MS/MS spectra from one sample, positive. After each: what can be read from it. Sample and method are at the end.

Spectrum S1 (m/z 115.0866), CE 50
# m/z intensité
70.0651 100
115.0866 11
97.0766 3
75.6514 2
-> The ion is C5H11N2O+. Class: Carboxylic acids and derivatives. May be an in-source fragment. Retention time: 925 s.

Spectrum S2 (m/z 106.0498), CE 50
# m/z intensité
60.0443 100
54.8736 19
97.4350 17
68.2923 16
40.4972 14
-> Likely formula C3H7NO3 ([M+H]+, ion C3H8NO3+). Class: Carboxylic acids and derivatives. This scan alone may not settle the call. Retention time: 925 s.
Ranked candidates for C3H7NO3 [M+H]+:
  SERINE, NC(CO)C(=O)O: 0.46
  [(1S)-1-carboxyethyl]-oxidoazanium, CC([NH2+][O-])C(=O)O: 0.04
  none of these: 0.50

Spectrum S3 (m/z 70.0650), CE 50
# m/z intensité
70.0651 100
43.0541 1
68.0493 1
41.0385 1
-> The ion is C4H8N+. Retention time: 926 s.

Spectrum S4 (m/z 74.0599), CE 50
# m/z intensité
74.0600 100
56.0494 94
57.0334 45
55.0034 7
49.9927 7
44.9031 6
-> Fragments: 57.0334 C3H5O+, 56.0494 C3H6N+. The ion is C3H8NO+. Retention time: 926 s.
Ranked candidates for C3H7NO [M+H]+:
  Propanamide, CCC(N)=O: 0.08
  2-aminoprop-2-en-1-ol, C=C(N)CO: 0.08
  N-Methylacetamide, CNC(C)=O: 0.08
  Aminoacetone, CC(=O)CN: 0.08
  3-aminoprop-2-en-1-ol, NC=CCO: 0.07
  none of these: 0.61

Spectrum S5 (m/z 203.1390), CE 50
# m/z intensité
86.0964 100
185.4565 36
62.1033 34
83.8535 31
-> The ion is C9H19N2O3+. This scan alone may not settle the call. Some main peaks are unassigned, so the spectrum may be mixed. Retention time: 926 s.

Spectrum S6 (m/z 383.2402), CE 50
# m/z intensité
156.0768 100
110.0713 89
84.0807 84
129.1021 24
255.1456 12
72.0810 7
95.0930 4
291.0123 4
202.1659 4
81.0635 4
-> Tentatively CC(C)C(NC(=O)C(N)CCCCN)C(=O)NC(Cc1cnc[nH]1)C(=O)O or a related isomer (C17H30N6O4, [M+H]+). Class: Polypeptides. Retention time: 928 s.
Ranked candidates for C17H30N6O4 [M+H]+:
  CC(C)C(NC(=O)C(N)CCCCN)C(=O)NC(Cc1cnc[nH]1)C(=O)O: 0.62
  none of these: 0.38

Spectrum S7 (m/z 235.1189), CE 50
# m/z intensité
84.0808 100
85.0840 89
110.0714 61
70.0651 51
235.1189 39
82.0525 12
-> Peaks explained: 110.0714 C5H8N3+, 84.0808 C5H10N+, 70.0651 C4H8N+. Likely Cyclo(his-pro), O=C1C(Cc2cnc[nH]2)N=C(O)C2CCCN12 (C11H14N4O2, [M+H]+). Class: Carboxylic acids and derivatives. The spectrum may be mixed. Retention time: 928 s.
Ranked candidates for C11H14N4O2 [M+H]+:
  Cyclo(his-pro), O=C1C(Cc2cnc[nH]2)N=C(O)C2CCCN12: 0.88
  none of these: 0.12

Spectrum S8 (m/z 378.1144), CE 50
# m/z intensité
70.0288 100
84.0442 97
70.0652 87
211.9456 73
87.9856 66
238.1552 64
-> Likely formula C13H19N3O10 ([M+H]+, ion C13H20N3O10+). This scan alone may not settle the call. Retention time: 928 s.
Ranked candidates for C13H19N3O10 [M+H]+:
  Asp-Asp-Glu, NC(CC(=O)O)C(=O)NC(CC(=O)O)C(=O)NC(CCC(=O)O)C(=O)O: 0.27
  Asp-Glu-Asp, NC(CC(=O)O)C(=O)NC(CCC(=O)O)C(=O)NC(CC(=O)O)C(=O)O: 0.08
  NC(CC(=O)OC(=O)CCC(N)C(=O)OC(=O)CC(N)C(=O)O)C(=O)O: 0.06
  none of these: 0.59

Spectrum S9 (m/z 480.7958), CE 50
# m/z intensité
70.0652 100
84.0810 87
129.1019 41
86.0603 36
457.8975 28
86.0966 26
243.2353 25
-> Small ions: 129.1019 C6H13N2O+, 86.0966 C5H12N+, 86.0603 C4H8NO+, 84.0810 C5H10N+, 70.0652 C4H8N+. Retention time: 929 s.

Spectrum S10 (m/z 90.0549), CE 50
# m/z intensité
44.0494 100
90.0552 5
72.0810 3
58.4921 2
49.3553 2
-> Tentatively Alanine, CC(N)C(=O)O (C3H7NO2, [M+H]+). Class: Carboxylic acids and derivatives. Retention time: 930 s.
Ranked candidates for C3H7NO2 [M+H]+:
  Alanine, CC(N)C(=O)O: 0.51
  Sarcosine, CNCC(=O)O: 0.13
  none of these: 0.36

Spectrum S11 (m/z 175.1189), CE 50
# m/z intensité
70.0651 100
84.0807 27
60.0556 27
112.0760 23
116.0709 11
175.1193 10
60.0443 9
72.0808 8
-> Peaks explained: 116.0709 C5H10NO2+, 84.0807 C5H10N+, 70.0651 C4H8N+. Likely Arginine, NC(N)=NCCCC(N)C(=O)O (C6H14N4O2, [M+H]+). Class: Carboxylic acids and derivatives. Retention time: 930 s.
Ranked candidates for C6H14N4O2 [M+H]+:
  Arginine, NC(N)=NCCCC(N)C(=O)O: 0.77
  none of these: 0.23

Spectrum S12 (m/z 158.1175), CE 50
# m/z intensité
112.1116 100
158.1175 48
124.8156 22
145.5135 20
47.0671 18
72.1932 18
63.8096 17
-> Likely formula C8H15NO2 ([M+H]+, ion C8H16NO2+). Class: Carboxylic acids and derivatives. This scan alone may not settle the call. Retention time: 930 s.

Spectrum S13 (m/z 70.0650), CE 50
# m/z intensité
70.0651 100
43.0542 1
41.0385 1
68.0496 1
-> Fragment formulas: 43.0542 C3H7+, 41.0385 C3H5+. The ion is C4H8N+. Retention time: 931 s.

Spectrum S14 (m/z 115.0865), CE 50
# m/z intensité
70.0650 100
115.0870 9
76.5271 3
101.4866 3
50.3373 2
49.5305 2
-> Likely formula C5H10N2O ([M+H]+, ion C5H11N2O+). Class: Carboxylic acids and derivatives. This scan alone may not settle the call. Retention time: 931 s.
Ranked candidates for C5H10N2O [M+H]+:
  prolinamide, NC(=O)C1CCCN1: 0.29
  3-aminopiperidin-2-one, NC1CCCNC1=O: 0.03
  none of these: 0.68

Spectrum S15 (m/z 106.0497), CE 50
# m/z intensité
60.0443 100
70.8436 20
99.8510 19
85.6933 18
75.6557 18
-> Likely formula C3H7NO3 ([M+H]+, ion C3H8NO3+). This scan alone may not settle the call. Retention time: 931 s.
Ranked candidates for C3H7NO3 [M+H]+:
  SERINE, NC(CO)C(=O)O: 0.33
  1-amino-1,3-dihydroxypropan-2-one, NC(O)C(=O)CO: 0.08
  none of these: 0.59

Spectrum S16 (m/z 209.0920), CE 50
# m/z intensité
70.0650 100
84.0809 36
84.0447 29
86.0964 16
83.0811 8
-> Likely formula C10H12N2O3 ([M+H]+, ion C10H13N2O3+). The spectrum may be mixed. Retention time: 931 s.

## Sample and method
Sample origin: Escherichia coli
Mass spectrometer: Thermo Orbitrap Exploris 240
Sample metadata: dose: 4x MIC; material: culture supernatant; time: 4 h; strain: clinical isolate
Study: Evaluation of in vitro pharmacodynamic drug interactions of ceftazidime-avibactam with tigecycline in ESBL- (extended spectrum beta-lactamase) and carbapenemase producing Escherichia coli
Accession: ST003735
